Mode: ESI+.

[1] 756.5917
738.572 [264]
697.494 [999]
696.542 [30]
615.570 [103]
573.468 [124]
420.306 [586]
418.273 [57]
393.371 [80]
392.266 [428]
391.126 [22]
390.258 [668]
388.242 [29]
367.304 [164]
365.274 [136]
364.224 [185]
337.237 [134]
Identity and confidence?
Ion formula probably C43H83NO7P+. A better scan would help confirm this. Elutes at 61.2 min.

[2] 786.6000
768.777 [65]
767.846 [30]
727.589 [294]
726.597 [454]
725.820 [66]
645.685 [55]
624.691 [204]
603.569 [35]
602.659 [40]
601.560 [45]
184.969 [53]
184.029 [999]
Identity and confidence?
The ion is C44H85NO8P+. A better scan would help confirm this. Elutes at 61.1 min.

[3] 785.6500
767.703 [138]
727.576 [36]
726.593 [999]
725.638 [370]
644.679 [107]
602.600 [126]
601.677 [41]
184.037 [558] <C4H11NO5P+>
Which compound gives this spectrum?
Ion C45H90N2O6P+, likely [M+H]+ of C45H89N2O6P; structure open. Elutes at 61.2 min.

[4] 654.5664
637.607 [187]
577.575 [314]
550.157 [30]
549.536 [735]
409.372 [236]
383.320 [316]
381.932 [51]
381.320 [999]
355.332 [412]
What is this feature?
The ion is C39H76NO6+. A better scan would help confirm this. Elutes at 62.1 min.

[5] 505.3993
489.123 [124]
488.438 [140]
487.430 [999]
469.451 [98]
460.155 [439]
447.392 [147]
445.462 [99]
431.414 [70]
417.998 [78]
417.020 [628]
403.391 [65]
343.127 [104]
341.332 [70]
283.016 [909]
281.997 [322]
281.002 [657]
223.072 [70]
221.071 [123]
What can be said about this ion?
Reads as siloxane background ion. A better scan would help confirm this. Elutes at 61.8 min.

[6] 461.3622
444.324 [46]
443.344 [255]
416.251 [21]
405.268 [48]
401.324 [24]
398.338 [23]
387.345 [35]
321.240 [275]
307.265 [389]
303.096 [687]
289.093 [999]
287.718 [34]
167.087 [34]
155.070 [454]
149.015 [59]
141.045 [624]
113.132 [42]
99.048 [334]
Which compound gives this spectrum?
The ion is C29H49O4+. A better scan would help confirm this. Much of the strong signal is not assigned to this ion. Elutes at 61.8 min.

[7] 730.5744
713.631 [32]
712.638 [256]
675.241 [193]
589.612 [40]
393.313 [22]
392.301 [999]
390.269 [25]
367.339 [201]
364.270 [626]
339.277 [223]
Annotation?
Ion formula probably C41H81NO7P+. Elutes at 61.9 min.

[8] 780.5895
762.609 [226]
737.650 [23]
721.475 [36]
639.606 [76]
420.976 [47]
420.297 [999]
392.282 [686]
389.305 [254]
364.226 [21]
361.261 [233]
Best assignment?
The ion is C45H83NO7P+. A better scan would help confirm this. Elutes at 61.1 min.

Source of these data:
Sample origin: Mus musculus
Mass spectrometer: LTQ Orbitrap Velos
Preparation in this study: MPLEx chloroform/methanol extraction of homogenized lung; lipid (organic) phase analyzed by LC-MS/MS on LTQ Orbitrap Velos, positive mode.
Time: 1 days
Method: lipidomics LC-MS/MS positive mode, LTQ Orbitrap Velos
Material: lung
Data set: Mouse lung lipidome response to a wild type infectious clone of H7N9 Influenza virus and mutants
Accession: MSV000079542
